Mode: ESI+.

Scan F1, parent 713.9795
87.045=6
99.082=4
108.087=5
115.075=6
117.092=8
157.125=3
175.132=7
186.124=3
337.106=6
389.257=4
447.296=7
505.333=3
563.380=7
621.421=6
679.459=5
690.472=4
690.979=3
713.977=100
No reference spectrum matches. Formula: undetermined. Small ions: 99.082 C6H11O+, 87.045 C4H7O2+. Retention 563 s.

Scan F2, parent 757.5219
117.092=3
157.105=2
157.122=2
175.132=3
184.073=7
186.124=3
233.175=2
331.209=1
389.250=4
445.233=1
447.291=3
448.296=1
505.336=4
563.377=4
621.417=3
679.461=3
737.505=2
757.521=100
Best ion formula, uncertain: C42H75N2NaO6P+. This ion alone may not settle the call. Confidence 0.82. Retention 564 s.
Peak assignments: 757.521 C42H75N2NaO6P+ precursor; 186.124 C11H17NNa+; 175.132 C9H19O3+; 157.122 C9H17O2+; 117.092 C6H13O2+

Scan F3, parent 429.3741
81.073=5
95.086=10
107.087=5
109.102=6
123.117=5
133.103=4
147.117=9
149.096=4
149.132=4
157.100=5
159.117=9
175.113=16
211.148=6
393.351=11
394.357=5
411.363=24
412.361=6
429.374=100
Tentatively CCC(CCC(C)C1CCC2C3C(=O)C=C4CC(O)CCC4(C)C3CCC12C)C(C)C or a related isomer (C29H48O2, [M+H]+). Confidence 0.50. Retention 566 s.
Possible structures for C29H48O2 [M+H]+ (probability): CCC(CCC(C)C1CCC2C3C(=O)C=C4CC(O)CCC4(C)C3CCC12C)C(C)C: 0.24; 6alpha-hydroxystigmast-4-en-3-one, CCC(CCC(C)C1CCC2C3CC(O)C4=CC(=O)CCC4(C)C3CCC12C)C(C)C: 0.10; CCC(CCC(C)C1CCC2C3C(C=O)=C4CC(O)CCC4(C)C3CCC12C)C(C)C: 0.05; something else: 0.61
Peak assignments: 429.374 C29H49O2+ precursor; 411.363 C29H47O+ loss of H2O; 393.351 C29H45+ loss of 2 H2O; 211.148 C16H19+; 175.113 C12H15O+; 159.117 C12H15+; 157.100 C12H13+; 149.132 C11H17+; 149.096 C10H13O+; 147.117 C11H15+; 133.103 C10H13+; 123.117 C9H15+; 109.102 C8H13+; 107.087 C8H11+; 95.086 C7H11+

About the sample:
Source: Homo sapiens
Acquired on: maXis
Preparation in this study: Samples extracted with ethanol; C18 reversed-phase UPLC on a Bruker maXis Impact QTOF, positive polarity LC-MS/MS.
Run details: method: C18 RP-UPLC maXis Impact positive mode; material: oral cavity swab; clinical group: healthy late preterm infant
